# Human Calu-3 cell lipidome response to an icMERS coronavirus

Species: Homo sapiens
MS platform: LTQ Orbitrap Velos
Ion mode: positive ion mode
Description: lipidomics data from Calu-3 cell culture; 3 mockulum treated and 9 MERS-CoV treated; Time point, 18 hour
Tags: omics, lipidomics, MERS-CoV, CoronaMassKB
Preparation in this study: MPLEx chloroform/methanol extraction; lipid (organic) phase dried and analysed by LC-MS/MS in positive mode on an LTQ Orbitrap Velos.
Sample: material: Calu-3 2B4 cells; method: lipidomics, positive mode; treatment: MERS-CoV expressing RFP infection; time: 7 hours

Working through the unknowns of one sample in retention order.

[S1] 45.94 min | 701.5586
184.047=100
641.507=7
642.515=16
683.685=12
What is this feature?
Best ion formula, uncertain: C39H78N2O6P+. This scan alone may not settle the call.

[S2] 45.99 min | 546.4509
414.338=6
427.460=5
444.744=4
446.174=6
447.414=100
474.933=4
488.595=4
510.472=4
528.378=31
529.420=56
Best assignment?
Best ion formula, uncertain: C34H60NO4+. Much of the strong signal is not assigned to this ion.

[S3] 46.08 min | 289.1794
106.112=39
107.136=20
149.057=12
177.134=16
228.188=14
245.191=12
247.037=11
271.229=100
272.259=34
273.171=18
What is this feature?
Best ion formula, uncertain: C18H25O3+. Much of the strong signal is not assigned to this ion.

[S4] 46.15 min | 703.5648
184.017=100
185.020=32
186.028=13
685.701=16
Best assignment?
Best ion formula, uncertain: C39H78N2O6P+. What was isolated is the M+2 isotope of that ion.

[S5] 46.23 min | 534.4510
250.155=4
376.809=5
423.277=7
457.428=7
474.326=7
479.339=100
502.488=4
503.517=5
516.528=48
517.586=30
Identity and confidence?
Composition C33H60NO4+; not identified further. This scan alone may not settle the call. Much of the strong signal is not assigned to this ion.

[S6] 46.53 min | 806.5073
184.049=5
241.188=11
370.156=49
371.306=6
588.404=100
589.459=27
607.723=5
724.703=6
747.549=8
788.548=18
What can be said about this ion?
Ion C48H69N3NaO6+, likely [M+Na]+ of C48H69N3O6; structure open. Class: Benzene and substituted derivatives. This scan alone may not settle the call.
Candidates for C48H69N3O6 [M+Na]+, with the chance of each: Irganox 3114, CC(C)(C)c1cc(Cn2c(=O)n(Cc3cc(C(C)(C)C)c(O)c(C(C)(C)C)c3)c(=O)n(Cc3cc(C(C)(C)C)c(O)c(C(C)(C)C)c3)c2=O)cc(C(C)(C)C)c1O, p=0.30; not listed, p=0.70

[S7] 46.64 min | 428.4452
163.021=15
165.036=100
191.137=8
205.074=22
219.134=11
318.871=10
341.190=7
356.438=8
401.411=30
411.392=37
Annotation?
Composition C27H58NO2+; not identified further. This scan alone may not settle the call.

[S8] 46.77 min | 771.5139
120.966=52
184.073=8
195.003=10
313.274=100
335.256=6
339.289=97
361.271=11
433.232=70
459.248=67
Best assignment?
Fragment formulas: 339.289 C21H39O3+, 313.274 C19H37O3+. Best ion formula, uncertain: C40H77NaO10P+.

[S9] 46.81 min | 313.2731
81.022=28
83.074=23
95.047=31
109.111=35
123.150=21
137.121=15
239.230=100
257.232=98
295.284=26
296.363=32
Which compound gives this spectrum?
Best ion formula, uncertain: C19H37O3+. This scan alone may not settle the call. Much of the strong signal is not assigned to this ion.

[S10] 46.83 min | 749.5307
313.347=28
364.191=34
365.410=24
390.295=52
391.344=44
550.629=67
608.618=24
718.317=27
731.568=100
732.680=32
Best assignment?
Best ion formula, uncertain: C40H78O10P+. Another ion of the same compound would help confirm this. Much of the strong signal is not assigned to this ion.

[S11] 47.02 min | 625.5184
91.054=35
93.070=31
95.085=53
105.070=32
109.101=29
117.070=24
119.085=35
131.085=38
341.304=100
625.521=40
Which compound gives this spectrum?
Best ion formula, uncertain: C41H69O4+.

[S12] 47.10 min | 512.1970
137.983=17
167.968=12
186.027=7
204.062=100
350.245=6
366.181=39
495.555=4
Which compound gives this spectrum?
Tentatively globo-H, CC(=O)NC1C(O)OC(CO)C(O)C1OC1OC(CO)C(O)C(O)C1OC1OC(C)C(O)C(O)C1O or a related isomer (C20H35NO15, [M+H-H2O]+). Class: Organooxygen compounds. This scan alone may not settle the call.
Candidates for C20H35NO15 [M+H-H2O]+, with the chance of each: globo-H, CC(=O)NC1C(O)OC(CO)C(O)C1OC1OC(CO)C(O)C(O)C1OC1OC(C)C(O)C(O)C1O, p=0.28; Glycan Le-X Trisaccharide, CC(=O)NC1C(O)OC(CO)C(OC2OC(CO)C(O)C(O)C2O)C1OC1OC(C)C(O)C(O)C1O, p=0.07; Glycan Le-A Trisaccharide, CC(=O)NC1C(O)OC(CO)C(OC2OC(C)C(O)C(O)C2O)C1OC1OC(CO)C(O)C(O)C1O, p=0.05; not listed, p=0.60

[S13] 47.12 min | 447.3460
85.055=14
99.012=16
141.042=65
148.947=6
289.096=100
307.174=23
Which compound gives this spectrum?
Best ion formula, uncertain: C28H47O4+. This scan alone may not settle the call. Much of the strong signal is not assigned to this ion.

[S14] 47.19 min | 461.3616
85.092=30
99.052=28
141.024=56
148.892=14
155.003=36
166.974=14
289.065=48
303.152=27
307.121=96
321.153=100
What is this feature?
Best ion formula, uncertain: C29H49O4+. This scan alone may not settle the call. Much of the strong signal is not assigned to this ion.

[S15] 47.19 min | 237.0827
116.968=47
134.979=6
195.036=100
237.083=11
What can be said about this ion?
Reads as calcium adduct ion (CaC8H21O3S+).

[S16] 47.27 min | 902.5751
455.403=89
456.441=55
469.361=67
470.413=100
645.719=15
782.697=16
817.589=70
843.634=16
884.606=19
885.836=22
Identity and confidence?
Composition C47H85NO13P+; not identified further. Another ion of the same compound would help confirm this.

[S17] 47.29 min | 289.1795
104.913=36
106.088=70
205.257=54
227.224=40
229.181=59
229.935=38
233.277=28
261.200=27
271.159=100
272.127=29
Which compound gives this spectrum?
Best ion formula, uncertain: C18H25O3+. This scan alone may not settle the call. Much of the strong signal is not assigned to this ion.

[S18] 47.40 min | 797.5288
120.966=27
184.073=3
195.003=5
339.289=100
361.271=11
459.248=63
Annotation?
Fragment formulas: 459.248 C21H41NaO7P+, 361.271 C21H38NaO3+, 339.289 C21H39O3+. Best ion formula, uncertain: C42H79NaO10P+.

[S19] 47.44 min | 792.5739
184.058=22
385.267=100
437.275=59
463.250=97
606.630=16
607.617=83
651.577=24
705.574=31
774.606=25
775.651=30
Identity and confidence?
Best ion formula, uncertain: C42H83NO10P+.

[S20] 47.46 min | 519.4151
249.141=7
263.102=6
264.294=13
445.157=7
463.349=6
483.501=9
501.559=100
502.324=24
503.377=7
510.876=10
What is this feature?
Best ion formula, uncertain: C31H55N2O4+. This scan alone may not settle the call. Much of the strong signal is not assigned to this ion.

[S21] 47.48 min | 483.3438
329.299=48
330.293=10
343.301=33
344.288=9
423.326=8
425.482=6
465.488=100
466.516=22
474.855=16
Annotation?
Composition C29H48NaO4+; not identified further. This scan alone may not settle the call.

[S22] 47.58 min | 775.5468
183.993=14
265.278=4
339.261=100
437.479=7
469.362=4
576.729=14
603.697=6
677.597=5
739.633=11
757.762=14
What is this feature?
Best ion formula, uncertain: C42H80O10P+. This scan alone may not settle the call. Much of the strong signal is not assigned to this ion.

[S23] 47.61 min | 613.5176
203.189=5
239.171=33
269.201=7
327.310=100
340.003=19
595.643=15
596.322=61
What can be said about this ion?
Best ion formula, uncertain: C40H69O4+. Much of the strong signal is not assigned to this ion.

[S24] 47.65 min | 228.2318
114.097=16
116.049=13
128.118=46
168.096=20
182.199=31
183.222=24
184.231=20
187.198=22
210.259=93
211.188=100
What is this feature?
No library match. Formula: undetermined.

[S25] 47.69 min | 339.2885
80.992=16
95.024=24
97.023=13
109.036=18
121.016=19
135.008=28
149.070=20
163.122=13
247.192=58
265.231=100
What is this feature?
Composition C21H39O3+; not identified further. This scan alone may not settle the call. Much of the strong signal is not assigned to this ion.

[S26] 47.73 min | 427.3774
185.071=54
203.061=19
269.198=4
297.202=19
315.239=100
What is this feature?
Composition C26H51O4+; not identified further. This scan alone may not settle the call. Much of the strong signal is not assigned to this ion.

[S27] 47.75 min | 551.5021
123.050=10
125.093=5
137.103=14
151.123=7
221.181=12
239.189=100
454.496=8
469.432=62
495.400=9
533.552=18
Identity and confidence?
Composition C35H67O4+; not identified further. This scan alone may not settle the call.

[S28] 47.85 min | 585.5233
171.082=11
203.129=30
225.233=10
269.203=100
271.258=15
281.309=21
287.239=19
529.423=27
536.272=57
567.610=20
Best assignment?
Best ion formula, uncertain: C39H69O3+. This scan alone may not settle the call. Much of the strong signal is not assigned to this ion.

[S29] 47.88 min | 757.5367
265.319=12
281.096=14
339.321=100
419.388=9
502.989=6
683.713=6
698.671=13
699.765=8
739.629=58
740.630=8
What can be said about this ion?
Best ion formula, uncertain: C42H78O9P+.

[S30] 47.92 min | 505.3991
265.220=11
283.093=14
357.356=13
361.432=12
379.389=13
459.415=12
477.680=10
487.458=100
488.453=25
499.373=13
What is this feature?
Best ion formula, uncertain: C30H53N2O4+. This scan alone may not settle the call.

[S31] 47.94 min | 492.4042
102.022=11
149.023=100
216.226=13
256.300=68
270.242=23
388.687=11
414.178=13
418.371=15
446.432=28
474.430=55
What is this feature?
Best ion formula, uncertain: C30H54NO4+. This scan alone may not settle the call.

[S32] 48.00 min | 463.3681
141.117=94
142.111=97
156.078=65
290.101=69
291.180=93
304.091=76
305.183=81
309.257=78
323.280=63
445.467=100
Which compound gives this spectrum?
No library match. Formula: undetermined.

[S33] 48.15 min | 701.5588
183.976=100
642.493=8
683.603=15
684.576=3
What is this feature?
Best ion formula, uncertain: C39H78N2O6P+. This scan alone may not settle the call.

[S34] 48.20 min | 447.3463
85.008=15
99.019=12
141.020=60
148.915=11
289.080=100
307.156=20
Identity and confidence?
Best ion formula, uncertain: C28H47O4+. This scan alone may not settle the call. Much of the strong signal is not assigned to this ion.
